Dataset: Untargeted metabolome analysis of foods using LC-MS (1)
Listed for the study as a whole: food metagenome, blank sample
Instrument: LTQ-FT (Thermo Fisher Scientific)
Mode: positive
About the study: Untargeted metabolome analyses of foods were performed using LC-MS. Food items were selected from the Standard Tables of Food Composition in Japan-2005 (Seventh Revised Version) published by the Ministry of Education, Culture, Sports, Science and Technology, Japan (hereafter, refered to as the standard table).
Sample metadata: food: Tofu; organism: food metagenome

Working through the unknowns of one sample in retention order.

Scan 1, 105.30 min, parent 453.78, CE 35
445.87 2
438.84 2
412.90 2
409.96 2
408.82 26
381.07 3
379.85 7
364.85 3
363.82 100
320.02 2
Likely inorganic or metal-containing ion. This scan alone may not settle the call.

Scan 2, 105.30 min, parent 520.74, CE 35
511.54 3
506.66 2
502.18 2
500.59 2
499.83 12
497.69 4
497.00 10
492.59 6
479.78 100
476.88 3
Likely inorganic or metal-containing ion. The spectrum may be mixed.

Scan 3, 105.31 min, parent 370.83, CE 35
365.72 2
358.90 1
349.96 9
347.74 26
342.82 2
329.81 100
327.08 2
Likely inorganic or metal-containing ion.

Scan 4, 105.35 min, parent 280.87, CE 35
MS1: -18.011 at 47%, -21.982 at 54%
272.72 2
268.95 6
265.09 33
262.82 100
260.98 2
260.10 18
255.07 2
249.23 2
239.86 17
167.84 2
Likely inorganic or metal-containing ion.

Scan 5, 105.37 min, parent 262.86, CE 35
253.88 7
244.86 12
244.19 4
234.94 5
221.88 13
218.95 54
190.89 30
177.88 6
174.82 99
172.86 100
Likely inorganic or metal-containing ion.

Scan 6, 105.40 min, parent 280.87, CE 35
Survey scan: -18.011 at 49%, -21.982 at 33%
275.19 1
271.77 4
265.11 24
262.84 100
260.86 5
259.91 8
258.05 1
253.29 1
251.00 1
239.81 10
Likely inorganic or metal-containing ion.

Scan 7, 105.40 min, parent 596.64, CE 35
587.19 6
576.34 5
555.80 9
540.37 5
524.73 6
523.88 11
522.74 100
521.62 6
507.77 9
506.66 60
Likely inorganic or metal-containing ion.

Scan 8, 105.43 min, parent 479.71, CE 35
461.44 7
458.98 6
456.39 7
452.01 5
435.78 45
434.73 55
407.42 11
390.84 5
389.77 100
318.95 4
Likely inorganic or metal-containing ion. The spectrum may be mixed.
